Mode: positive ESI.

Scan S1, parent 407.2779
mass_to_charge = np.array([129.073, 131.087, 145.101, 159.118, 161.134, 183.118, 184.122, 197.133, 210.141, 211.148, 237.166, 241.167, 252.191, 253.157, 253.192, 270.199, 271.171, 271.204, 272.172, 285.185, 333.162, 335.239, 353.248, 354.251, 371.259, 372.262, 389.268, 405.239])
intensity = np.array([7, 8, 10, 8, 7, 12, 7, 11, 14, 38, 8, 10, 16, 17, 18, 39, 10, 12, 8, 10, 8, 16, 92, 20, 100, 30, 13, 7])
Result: Composition C24H39O5+; not identified further. Observed at 3.7 min.

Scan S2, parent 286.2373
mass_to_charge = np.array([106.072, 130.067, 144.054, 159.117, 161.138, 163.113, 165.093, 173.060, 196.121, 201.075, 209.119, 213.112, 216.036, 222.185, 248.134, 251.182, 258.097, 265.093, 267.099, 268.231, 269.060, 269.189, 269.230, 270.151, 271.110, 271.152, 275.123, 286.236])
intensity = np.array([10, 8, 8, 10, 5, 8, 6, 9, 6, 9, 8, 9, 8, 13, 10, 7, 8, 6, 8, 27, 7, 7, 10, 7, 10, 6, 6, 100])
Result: Best ion formula, uncertain: C16H32NO3+. Observed at 3.7 min.

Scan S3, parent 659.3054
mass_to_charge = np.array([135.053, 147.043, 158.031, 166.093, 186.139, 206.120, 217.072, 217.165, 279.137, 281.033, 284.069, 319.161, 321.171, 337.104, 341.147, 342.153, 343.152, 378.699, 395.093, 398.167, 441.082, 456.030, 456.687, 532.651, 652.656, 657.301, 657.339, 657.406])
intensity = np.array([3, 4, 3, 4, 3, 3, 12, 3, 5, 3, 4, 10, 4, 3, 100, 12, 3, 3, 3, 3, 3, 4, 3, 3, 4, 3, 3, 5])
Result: C34H44N4NaO8+; most likely C17H22N2O4 as [2M+Na]+. No structure assigned. Another ion of the same compound would help confirm this. Estimated probability 0.89. Observed at 3.6 min.
Assigned peaks: 217.072: C10H9N4O2+; 279.137: C19H19O2+; 284.069: C19H10NO2+; 341.147: C17H22N2NaO4+

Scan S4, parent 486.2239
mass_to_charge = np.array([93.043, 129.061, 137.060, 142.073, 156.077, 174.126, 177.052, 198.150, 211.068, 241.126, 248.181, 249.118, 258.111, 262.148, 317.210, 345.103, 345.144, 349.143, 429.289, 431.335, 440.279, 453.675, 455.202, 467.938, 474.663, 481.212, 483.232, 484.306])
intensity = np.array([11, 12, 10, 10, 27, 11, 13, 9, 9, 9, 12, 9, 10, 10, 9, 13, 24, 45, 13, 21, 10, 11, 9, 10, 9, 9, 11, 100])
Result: By mass alone: 156.077 C6H10N3O2+, 137.060 C8H9O2+. Observed at 3.7 min.

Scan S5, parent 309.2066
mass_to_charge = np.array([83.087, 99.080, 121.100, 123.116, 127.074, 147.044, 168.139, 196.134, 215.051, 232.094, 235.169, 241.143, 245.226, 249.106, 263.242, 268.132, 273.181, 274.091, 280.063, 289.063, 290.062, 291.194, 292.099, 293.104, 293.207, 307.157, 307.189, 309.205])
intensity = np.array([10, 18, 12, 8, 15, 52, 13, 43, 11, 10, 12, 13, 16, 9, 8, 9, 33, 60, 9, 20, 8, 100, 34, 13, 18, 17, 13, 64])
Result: Best ion formula, uncertain: C18H29O4+. Observed at 3.6 min.

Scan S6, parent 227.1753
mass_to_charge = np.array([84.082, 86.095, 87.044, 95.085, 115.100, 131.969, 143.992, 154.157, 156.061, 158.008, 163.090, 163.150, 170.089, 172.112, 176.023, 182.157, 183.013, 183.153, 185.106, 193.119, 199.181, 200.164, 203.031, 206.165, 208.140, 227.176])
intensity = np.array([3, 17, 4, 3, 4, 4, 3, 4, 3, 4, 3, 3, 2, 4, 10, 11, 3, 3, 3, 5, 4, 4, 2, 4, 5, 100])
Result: Best ion formula, uncertain: C12H23N2O2+. Observed at 3.6 min.

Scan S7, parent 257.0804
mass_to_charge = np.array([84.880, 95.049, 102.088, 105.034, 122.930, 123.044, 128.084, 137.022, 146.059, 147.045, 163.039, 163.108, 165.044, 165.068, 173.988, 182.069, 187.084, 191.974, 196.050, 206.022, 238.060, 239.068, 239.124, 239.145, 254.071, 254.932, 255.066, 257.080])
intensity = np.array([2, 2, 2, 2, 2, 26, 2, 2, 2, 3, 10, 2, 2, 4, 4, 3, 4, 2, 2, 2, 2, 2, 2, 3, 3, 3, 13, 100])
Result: C15H13O4+; most likely C15H12O4 as [M+H]+. No structure assigned. Estimated probability 0.83. Observed at 3.6 min.
Assigned peaks: 95.049: C6H7O+; 105.034: C7H5O+; 123.044: C7H7O2+; 137.022: C7H5O3+; 163.039: C9H7O3+; 257.080: C15H13O4+ (precursor)
Possible structures for C15H12O4 [M+H]+ (probability): Demethyl medicarpin, Oc1ccc2c(c1)OC1c3ccc(O)cc3OCC21 0.32; Dihydrodaidzein, O=C1c2ccc(O)cc2OCC1c1ccc(O)cc1 0.18; not listed 0.50

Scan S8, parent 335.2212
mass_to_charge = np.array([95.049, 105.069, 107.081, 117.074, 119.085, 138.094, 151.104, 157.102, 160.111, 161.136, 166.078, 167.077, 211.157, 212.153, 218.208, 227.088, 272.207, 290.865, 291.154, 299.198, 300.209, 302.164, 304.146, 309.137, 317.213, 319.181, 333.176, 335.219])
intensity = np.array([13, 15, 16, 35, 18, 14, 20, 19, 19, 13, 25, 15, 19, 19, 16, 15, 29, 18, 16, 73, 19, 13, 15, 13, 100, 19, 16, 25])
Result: Best ion formula, uncertain: C20H31O4+. Some main peaks are unassigned, so the spectrum may be mixed. Observed at 3.7 min.

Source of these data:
Organism: Mus musculus
Instrument: maXis
Study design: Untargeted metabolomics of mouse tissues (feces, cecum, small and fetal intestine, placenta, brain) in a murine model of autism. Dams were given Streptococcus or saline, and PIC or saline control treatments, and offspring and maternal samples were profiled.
Title: CalTech murine model autism study
